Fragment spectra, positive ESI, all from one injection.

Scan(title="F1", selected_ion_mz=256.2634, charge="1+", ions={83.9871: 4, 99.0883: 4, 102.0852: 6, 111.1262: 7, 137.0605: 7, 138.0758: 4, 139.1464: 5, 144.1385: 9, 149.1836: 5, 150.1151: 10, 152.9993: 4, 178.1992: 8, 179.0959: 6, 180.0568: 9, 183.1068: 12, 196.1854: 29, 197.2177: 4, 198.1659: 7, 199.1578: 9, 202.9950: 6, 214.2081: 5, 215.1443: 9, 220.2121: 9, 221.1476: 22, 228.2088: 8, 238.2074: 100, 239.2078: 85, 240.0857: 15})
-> Tentative composition C16H34NO+. Eluted at 77.0 min.

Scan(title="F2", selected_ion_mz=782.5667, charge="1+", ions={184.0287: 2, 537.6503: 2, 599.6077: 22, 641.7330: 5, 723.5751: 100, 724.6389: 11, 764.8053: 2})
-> The ion is C42H82NNaO8P+. This scan alone may not settle the call. Eluted at 77.1 min.

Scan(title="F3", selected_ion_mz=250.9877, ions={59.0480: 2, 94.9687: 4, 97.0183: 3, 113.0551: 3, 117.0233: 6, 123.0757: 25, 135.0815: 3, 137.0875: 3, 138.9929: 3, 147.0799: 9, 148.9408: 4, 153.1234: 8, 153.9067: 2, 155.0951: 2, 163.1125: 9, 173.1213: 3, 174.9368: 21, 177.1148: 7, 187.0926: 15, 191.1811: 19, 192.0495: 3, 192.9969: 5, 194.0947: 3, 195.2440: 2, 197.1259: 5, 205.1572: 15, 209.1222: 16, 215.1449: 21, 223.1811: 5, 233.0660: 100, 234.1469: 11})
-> Reads as inorganic or metal-containing ion. This scan alone may not settle the call. Confidence 0.78. Eluted at 77.2 min.

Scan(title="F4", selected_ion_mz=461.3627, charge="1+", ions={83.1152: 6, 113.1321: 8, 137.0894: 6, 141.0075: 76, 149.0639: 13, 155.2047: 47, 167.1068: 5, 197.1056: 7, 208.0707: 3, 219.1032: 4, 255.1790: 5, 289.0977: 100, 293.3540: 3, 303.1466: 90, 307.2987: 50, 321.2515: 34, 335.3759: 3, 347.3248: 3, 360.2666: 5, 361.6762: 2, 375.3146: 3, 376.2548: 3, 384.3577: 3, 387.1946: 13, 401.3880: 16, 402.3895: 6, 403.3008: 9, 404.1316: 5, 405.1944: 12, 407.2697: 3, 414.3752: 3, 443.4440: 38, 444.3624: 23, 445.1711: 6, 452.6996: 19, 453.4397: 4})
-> Tentative composition C29H49O4+. This scan alone may not settle the call. Much of the strong signal is not assigned to this ion. Eluted at 77.2 min.

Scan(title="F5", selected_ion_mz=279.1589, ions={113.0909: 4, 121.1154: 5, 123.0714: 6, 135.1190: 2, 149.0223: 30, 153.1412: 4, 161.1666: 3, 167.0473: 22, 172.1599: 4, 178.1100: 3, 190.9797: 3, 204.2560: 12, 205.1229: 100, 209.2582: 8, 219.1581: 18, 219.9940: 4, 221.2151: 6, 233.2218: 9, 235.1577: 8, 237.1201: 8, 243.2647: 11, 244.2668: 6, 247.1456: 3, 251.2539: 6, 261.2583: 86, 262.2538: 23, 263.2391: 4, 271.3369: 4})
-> The ion is C16H23O4+. Eluted at 77.2 min.

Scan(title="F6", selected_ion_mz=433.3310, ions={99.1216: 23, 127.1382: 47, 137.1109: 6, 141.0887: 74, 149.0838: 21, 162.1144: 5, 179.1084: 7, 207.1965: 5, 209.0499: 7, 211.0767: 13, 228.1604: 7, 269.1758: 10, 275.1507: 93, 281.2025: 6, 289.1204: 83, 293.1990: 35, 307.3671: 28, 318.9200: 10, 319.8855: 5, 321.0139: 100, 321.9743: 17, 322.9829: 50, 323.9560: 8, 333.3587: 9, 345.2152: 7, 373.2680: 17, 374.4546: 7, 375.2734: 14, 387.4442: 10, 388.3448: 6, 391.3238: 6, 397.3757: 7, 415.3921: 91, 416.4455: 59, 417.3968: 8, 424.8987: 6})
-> Tentative composition C27H45O4+. Much of the strong signal is not assigned to this ion. Eluted at 77.3 min.

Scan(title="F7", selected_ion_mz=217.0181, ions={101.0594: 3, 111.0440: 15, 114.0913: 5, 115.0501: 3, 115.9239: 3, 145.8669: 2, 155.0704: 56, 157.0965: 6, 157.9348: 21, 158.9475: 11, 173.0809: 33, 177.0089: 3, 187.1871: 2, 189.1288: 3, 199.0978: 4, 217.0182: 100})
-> Small ions: 111.0440 C6H7O2+. No formula scored well. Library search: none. Eluted at 77.4 min.

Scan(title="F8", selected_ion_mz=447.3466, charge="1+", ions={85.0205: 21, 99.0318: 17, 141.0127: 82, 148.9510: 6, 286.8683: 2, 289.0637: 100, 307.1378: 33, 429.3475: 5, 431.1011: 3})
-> Tentative composition C28H47O4+. This scan alone may not settle the call. Much of the strong signal is not assigned to this ion. Eluted at 77.5 min.

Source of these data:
Sample origin: Homo sapiens
Instrument: LTQ Orbitrap Velos
Time: 12 hours
Treatment: icMERS-CoV infection
Material: Calu-3 2B4 cells
Method: lipidomics, positive mode
Project: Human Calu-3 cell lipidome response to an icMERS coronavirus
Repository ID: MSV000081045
